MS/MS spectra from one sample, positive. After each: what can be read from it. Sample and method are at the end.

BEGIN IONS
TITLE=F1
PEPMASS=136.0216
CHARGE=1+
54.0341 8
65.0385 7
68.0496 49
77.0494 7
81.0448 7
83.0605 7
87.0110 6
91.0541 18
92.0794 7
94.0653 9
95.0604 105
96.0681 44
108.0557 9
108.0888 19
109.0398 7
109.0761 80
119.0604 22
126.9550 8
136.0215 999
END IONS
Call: Ion formula probably C7H6NS+. This spectrum alone may not be enough to confirm it. RT 14.1 min.

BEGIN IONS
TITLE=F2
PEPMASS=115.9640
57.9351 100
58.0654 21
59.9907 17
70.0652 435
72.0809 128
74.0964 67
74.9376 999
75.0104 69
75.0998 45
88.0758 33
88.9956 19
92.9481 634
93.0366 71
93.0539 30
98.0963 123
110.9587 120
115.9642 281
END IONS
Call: Likely inorganic or metal-containing ion. RT 14.0 min.

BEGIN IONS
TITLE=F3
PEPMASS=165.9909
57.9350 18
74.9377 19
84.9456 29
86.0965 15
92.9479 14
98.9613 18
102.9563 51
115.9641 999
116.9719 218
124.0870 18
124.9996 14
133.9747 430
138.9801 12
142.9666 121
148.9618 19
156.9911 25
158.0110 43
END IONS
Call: Likely inorganic or metal-containing ion. RT 14.0 min.

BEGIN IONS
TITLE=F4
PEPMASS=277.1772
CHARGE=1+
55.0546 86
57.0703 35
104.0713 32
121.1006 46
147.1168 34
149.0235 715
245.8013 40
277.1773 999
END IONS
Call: Ion formula probably C15H26NaO3+. Another ion of the same compound would help confirm this. RT 14.1 min.

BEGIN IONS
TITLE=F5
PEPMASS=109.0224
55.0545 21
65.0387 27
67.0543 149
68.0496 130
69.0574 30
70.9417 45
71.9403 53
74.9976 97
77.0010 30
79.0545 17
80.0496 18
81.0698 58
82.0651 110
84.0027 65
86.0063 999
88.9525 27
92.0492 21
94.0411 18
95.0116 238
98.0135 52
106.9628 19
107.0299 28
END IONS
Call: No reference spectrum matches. No formula scored well. RT 14.0 min.

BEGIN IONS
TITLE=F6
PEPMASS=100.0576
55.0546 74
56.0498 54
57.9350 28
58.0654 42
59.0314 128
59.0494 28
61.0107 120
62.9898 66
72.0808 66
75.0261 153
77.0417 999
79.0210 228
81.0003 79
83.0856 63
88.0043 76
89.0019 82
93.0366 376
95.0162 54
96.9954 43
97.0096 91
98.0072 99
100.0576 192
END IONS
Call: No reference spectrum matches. No formula scored well. RT 14.0 min.

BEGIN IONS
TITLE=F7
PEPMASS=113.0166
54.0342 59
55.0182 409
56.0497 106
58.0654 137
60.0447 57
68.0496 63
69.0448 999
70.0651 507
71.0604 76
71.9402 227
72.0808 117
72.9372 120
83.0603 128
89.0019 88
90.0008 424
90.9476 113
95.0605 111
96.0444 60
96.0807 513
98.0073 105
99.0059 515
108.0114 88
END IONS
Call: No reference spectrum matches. No formula scored well. Low-mass fragments fit 54.0342 C3H4N+. RT 14.1 min.

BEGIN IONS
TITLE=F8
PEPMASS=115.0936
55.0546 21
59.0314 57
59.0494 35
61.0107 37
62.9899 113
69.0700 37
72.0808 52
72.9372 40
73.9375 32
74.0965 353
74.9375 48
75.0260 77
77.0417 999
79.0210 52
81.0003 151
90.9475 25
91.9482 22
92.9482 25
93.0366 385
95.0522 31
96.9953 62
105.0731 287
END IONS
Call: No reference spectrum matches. No formula scored well. RT 14.0 min.

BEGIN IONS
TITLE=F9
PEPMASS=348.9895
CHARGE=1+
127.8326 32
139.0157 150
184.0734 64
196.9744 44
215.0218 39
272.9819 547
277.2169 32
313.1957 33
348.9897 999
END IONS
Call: [M+Na]+ of C9H18Cl3O4P; probably Tris(1-chloro-2-propyl)phosphate, CC(CCl)OP(=O)(OC(C)CCl)OC(C)CCl or a near isomer. RT 14.0 min.
Chance of each structure for C9H18Cl3O4P [M+Na]+: Tris(1-chloro-2-propyl)phosphate, CC(CCl)OP(=O)(OC(C)CCl)OC(C)CCl 0.48; Tris(3-chloropropyl) phosphate, O=P(OCCCCl)(OCCCCl)OCCCCl 0.07; bis(1-chloropropan-2-yl) 2-chloropropyl phosphate, CC(Cl)COP(=O)(OC(C)CCl)OC(C)CCl 0.06; Tris(2-chloropropyl) phosphate, CC(Cl)COP(=O)(OCC(C)Cl)OCC(C)Cl 0.06; none of these 0.33

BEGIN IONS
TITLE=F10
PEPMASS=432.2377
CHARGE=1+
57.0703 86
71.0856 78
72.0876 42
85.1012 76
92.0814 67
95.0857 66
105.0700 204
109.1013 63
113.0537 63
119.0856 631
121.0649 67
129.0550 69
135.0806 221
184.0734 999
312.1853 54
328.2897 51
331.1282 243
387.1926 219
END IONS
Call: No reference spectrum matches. No formula scored well. Low-mass fragments fit 135.0806 C9H11O+, 129.0550 C6H9O3+, 121.0649 C8H9O+, 119.0856 C9H11+, 109.1013 C8H13+, 105.0700 C8H9+, 95.0857 C7H11+, 85.1012 C6H13+, 71.0856 C5H11+, 57.0703 C4H9+. RT 14.1 min.

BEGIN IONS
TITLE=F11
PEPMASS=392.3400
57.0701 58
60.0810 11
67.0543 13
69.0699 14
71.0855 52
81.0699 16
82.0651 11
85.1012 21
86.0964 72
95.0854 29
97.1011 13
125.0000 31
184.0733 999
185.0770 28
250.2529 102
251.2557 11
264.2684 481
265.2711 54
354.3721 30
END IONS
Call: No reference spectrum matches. No formula scored well. Low-mass fragments fit 86.0964 C5H12N+, 71.0855 C5H11+, 57.0701 C4H9+. RT 14.1 min.

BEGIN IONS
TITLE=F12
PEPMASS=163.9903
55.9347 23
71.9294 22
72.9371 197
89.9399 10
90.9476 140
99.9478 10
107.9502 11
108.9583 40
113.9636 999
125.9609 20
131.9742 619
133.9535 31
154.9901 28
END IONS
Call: Likely inorganic or metal-containing ion. RT 14.0 min.

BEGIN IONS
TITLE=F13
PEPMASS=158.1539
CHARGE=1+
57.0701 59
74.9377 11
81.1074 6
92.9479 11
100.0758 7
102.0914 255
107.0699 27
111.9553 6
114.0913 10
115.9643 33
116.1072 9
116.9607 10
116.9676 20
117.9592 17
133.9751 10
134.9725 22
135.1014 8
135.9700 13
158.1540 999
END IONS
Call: Likely formula C9H19NO ([M+H]+, ion C9H20NO+). A better scan would help confirm this. RT 14.0 min.
Fragment ions: m/z 158.1540 precursor; m/z 114.0913 C6H12NO+ (C3H8 lost); m/z 102.0914 C5H12NO+ (C4H8 lost); m/z 57.0701 C4H9+
Chance of each structure for C9H19NO [M+H]+: N,N-dibutylformamide, CCCCN(C=O)CCCC 0.16; N-(2-methylpropyl)pentanamide, CCCCC(=O)NCC(C)C 0.04; none of these 0.80

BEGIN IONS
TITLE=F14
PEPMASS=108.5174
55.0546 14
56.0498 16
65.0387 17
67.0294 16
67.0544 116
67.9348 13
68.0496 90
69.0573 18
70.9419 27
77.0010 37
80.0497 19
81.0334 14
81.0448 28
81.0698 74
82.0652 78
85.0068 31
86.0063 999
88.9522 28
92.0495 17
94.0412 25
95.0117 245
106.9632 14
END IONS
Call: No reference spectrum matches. No formula scored well. RT 14.0 min.

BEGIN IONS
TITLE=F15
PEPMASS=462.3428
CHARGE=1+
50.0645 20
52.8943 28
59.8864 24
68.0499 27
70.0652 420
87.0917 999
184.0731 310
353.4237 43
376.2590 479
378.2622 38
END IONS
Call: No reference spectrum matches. No formula scored well. Low-mass fragments fit 87.0917 C4H11N2+, 70.0652 C4H8N+. RT 14.0 min.

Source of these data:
Organism: Homo sapiens
Preparation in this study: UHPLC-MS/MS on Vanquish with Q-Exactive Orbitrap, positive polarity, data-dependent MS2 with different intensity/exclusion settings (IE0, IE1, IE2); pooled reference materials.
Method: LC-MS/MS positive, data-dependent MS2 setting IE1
Material: saliva
Project: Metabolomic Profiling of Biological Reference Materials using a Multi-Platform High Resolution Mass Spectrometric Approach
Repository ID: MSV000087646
